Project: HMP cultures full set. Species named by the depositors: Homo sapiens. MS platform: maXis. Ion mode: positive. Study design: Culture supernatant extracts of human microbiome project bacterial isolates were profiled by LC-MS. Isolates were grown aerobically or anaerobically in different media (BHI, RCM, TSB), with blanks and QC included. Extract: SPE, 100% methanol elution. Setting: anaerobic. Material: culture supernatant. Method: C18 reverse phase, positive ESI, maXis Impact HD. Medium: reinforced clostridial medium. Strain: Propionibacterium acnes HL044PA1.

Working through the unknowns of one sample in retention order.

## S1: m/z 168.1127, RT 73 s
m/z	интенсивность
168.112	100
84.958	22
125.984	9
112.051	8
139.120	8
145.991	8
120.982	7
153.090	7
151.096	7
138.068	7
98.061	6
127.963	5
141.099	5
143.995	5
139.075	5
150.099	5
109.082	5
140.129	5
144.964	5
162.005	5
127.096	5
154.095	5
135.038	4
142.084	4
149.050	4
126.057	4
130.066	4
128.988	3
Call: Tentative composition C8H14N3O+. A better scan would help confirm this.

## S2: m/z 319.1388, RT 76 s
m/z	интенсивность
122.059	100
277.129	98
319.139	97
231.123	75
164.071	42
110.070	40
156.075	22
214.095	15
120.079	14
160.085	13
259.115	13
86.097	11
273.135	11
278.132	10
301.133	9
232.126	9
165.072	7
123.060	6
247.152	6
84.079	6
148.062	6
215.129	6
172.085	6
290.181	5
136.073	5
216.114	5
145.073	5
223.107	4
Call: Likely formula C15H18N4O4 ([M+H]+, ion C15H19N4O4+). Likely class: Carboxylic acids and derivatives. Estimated probability 0.89.
Candidates for C15H18N4O4 [M+H]+, with the chance of each: CC(=O)c1cccn1CCC(=O)NC(Cc1cnc[nH]1)C(=O)O (in silico) 0.17; none of these 0.83
Peak formulas, by exact mass: 319.139 C15H19N4O4+ precursor; 277.129 C13H17N4O3+ (C2H2O lost); 273.135 C14H17N4O2+ (CH2O2 lost); 231.123 C12H15N4O+ (C3H4O3 lost); 223.107 C11H15N2O3+ (C4H4N2O lost); 215.129 C12H15N4+; 214.095 C12H12N3O+; 164.071 C9H10NO2+; 156.075 C6H10N3O2+; 122.059 C7H8NO+; 110.070 C5H8N3+; 86.097 C5H12N+; 84.079 C5H10N+

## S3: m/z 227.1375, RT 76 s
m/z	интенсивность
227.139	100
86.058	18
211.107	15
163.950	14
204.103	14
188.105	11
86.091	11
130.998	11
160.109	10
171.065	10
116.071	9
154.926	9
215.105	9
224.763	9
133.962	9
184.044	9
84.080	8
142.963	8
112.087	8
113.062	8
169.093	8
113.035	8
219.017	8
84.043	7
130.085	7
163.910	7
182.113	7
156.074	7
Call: Tentative composition C11H19N2O3+. A better scan would help confirm this.

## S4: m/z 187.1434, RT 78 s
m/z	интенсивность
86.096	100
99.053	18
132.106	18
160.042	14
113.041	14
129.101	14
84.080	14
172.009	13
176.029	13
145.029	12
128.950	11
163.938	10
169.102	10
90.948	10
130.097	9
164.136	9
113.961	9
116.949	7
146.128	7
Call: Likely formula C9H18N2O2 ([M+H]+, ion C9H19N2O2+). A better scan would help confirm this. Estimated probability 0.80.
Peak formulas, by exact mass: 129.101 C6H13N2O+ (C3H6O lost); 86.096 C5H12N+; 84.080 C5H10N+

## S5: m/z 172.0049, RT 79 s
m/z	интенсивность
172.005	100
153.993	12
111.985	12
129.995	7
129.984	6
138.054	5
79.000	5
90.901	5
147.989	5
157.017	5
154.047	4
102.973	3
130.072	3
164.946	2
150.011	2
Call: Ion formula C6H6NO3S+; adduct and structure open. A better scan would help confirm this.

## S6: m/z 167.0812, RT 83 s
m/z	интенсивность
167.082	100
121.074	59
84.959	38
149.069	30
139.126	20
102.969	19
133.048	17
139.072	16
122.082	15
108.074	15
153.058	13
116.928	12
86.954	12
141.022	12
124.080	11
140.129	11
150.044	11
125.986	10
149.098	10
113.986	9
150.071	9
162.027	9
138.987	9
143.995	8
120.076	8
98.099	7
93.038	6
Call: Likely formula C8H10N2O2 ([M+H]+, ion C8H11N2O2+).

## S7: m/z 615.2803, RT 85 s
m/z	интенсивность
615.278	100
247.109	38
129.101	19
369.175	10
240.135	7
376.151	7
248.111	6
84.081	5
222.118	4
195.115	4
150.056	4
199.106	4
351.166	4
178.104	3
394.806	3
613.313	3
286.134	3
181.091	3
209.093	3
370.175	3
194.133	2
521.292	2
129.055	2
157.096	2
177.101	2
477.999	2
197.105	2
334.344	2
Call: Likely formula C26H42N6O9S ([M+H]+, ion C26H43N6O9S+). Likely class: Polypeptides. Estimated probability 0.89.
Candidates for C26H42N6O9S [M+H]+, with the chance of each: CSCCC(NC(=O)C1CCCN1C(=O)C(CCC(=O)O)NC(=O)C(CCCCN)NC(=O)C1CCC(=O)N1)C(=O)O (in silico) 0.23; none of these 0.77
Peak formulas, by exact mass: 615.278 C26H43N6O9S+ precursor; 369.175 C16H25N4O6+; 240.135 C11H18N3O3+; 209.093 C10H13N2O3+; 177.101 C10H13N2O+; 157.096 C7H13N2O2+; 129.055 C6H9O3+; 84.081 C5H10N+

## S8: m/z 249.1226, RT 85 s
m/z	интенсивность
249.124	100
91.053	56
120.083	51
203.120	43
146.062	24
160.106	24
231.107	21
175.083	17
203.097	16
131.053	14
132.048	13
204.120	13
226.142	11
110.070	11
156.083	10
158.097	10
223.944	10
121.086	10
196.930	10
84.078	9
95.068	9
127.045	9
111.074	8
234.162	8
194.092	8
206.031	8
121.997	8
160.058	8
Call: Tentative composition C13H17N2O3+. Much of the strong signal is not assigned to this ion.

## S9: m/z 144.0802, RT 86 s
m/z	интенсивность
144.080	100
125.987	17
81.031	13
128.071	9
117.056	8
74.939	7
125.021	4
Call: Tentative composition C10H10N+. A better scan would help confirm this.

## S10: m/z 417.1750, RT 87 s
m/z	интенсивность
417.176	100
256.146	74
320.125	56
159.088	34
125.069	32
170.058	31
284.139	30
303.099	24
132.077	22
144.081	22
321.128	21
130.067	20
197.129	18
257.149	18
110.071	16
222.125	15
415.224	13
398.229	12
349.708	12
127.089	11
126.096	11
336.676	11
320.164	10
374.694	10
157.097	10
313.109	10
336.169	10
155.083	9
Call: Tentative composition C20H25N4O6+. Estimated probability 0.60.
Candidates for C20H24N4O6 [M+H]+, with the chance of each: O=C(O)CC(NC(=O)C(Cc1c[nH]c2ccccc12)NC(=O)C1CCCN1)C(=O)O 0.18; NC(Cc1c[nH]c2ccccc12)C(=O)N1CCCC1C(=O)NC(CC(=O)O)C(=O)O 0.05; none of these 0.77
Peak formulas, by exact mass: 417.176 C20H25N4O6+ precursor; 320.164 C19H20N4O+•; 313.109 C19H13N4O+; 284.139 C16H18N3O2+; 256.146 C17H20O2+•; 222.125 C13H18O3+•; 197.129 C10H17N2O2+; 159.088 C5H11N4O2+; 157.097 C7H13N2O2+; 144.081 C10H10N+; 132.077 C4H10N3O2+; 110.071 C5H8N3+

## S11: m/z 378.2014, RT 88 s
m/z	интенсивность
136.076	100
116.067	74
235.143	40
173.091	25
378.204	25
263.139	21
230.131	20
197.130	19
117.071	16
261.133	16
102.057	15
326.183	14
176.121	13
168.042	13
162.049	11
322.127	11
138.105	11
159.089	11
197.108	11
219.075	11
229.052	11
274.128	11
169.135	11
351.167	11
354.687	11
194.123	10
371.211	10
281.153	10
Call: Likely formula C19H27N3O5 ([M+H]+, ion C19H28N3O5+). Estimated probability 0.81.
Candidates for C19H27N3O5 [M+H]+, with the chance of each: Tyr-Val-Pro, CC(C)C(NC(=O)C(N)Cc1ccc(O)cc1)C(=O)N1CCCC1C(=O)O 0.19; Val-Tyr-Pro, CC(C)C(N)C(=O)NC(Cc1ccc(O)cc1)C(=O)N1CCCC1C(=O)O 0.19; CCCC(NC(=O)C(N)Cc1ccc(O)cc1)C(=O)N1CCCC1C(=O)O (in silico) 0.04; none of these 0.58
Peak formulas, by exact mass: 378.204 C19H28N3O5+ precursor; 263.139 C14H19N2O3+; 261.133 C15H19NO3+•; 235.143 C13H19N2O2+; 230.131 C15H18O2+•; 219.075 C11H11N2O3+; 197.108 C13H13N2+; 173.091 C7H13N2O3+; 168.042 C8H8O4+•; 136.076 C8H10NO+

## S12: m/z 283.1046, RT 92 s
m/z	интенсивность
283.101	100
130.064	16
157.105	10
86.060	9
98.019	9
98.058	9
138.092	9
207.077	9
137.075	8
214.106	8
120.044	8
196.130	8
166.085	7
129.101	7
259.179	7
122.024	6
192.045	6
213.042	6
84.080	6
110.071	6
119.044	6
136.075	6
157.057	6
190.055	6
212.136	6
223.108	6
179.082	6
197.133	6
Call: Low-mass fragments fit 138.092 C8H12NO+, 86.060 C4H8NO+, 84.080 C5H10N+. Commonly read as 84.080 (lysine or pipecolate immonium), though other structures fit.

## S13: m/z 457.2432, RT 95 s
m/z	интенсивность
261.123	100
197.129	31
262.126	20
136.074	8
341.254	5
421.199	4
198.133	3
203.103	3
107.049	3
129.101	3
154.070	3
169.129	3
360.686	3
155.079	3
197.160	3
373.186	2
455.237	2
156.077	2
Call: Tentatively Mabetailiamide, CC(C)C1NC(=O)C2CCCN2C(=O)C(Cc2ccc(O)cc2)NC(=O)C2CCCN2C1=O or a related isomer (C24H32N4O5, [M+H]+). Likely class: Carboxylic acids and derivatives. Estimated probability 0.57.
Candidates for C24H32N4O5 [M+H]+, with the chance of each: Mabetailiamide, CC(C)C1NC(=O)C2CCCN2C(=O)C(Cc2ccc(O)cc2)NC(=O)C2CCCN2C1=O 0.57; none of these 0.43
Peak formulas, by exact mass: 261.123 C14H17N2O3+; 197.129 C10H17N2O2+; 136.074 C8H10NO+

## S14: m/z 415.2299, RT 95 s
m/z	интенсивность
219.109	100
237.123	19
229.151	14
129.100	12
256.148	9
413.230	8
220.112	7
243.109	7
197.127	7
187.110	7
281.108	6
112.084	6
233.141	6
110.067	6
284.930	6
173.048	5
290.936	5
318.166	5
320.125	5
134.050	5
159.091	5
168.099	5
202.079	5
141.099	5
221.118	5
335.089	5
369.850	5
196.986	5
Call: Tentative composition C20H32N4NaO4+. This ion alone may not settle the call. Estimated probability 0.87.
Peak formulas, by exact mass: 318.166 C16H25NNaO4+ (C4H7N3 lost); 229.151 C9H22N2NaO3+; 221.118 C13H17O3+; 202.079 C5H13N3NaO4+; 197.127 C10H17N2O2+; 187.110 C13H15O+; 168.099 C7H15NNaO2+; 159.091 C10H11N2+; 141.099 C5H14N2NaO+; 112.084 C3H11N3Na+

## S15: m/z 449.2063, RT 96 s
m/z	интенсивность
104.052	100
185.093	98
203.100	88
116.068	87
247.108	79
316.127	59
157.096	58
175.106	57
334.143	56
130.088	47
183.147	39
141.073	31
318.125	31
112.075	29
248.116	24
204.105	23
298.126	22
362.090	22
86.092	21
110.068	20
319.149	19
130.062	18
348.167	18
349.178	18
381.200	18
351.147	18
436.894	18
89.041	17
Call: Likely formula C18H32N4O7S ([M+H]+, ion C18H33N4O7S+). Estimated probability 0.75.
Candidates for C18H32N4O7S [M+H]+, with the chance of each: CSCCC(NC(=O)C(NC(=O)C(N)C(C)O)C(C)O)C(=O)N1CCCC1C(=O)O 0.44; none of these 0.56
Peak formulas, by exact mass: 349.178 C15H29N2O5S+; 348.167 C18H24N2O5+•; 334.143 C13H24N3O5S+; 318.125 C16H20N3O2S+; 316.127 C16H18N3O4+; 185.093 C8H13N2O3+; 175.106 C7H15N2O3+; 157.096 C7H13N2O2+; 141.073 C8H13S+; 112.075 C6H10NO+; 104.052 C4H10NS+; 89.041 C4H9S+

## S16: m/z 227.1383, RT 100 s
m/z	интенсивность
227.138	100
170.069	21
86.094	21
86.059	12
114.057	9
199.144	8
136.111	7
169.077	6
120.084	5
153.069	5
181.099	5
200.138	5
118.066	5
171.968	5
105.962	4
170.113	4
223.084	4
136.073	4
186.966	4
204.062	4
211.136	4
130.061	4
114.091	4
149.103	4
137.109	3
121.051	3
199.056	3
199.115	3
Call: Likely formula C11H18N2O3 ([M+H]+, ion C11H19N2O3+).

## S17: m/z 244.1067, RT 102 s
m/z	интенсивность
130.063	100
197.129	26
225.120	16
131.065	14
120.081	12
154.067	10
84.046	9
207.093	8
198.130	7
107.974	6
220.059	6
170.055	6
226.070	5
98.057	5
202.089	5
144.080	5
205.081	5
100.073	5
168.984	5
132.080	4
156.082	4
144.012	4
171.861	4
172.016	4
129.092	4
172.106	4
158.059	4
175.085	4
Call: Tentative composition C13H14N3O2+. A better scan would help confirm this. Much of the strong signal is not assigned to this ion.

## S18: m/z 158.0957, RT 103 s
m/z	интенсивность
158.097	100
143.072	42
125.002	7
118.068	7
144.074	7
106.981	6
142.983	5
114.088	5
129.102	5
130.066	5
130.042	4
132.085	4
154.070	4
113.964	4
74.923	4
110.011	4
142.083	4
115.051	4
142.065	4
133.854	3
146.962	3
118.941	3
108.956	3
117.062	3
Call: Ion formula C11H12N+; adduct and structure open. May be an in-source fragment.

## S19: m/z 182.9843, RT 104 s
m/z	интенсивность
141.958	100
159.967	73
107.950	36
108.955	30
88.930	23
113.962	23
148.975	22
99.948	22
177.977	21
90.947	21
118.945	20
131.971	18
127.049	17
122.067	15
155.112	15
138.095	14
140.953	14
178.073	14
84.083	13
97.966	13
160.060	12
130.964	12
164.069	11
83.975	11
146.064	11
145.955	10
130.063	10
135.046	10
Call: Reads as inorganic or metal-containing ion. A better scan would help confirm this. Estimated probability 0.78.
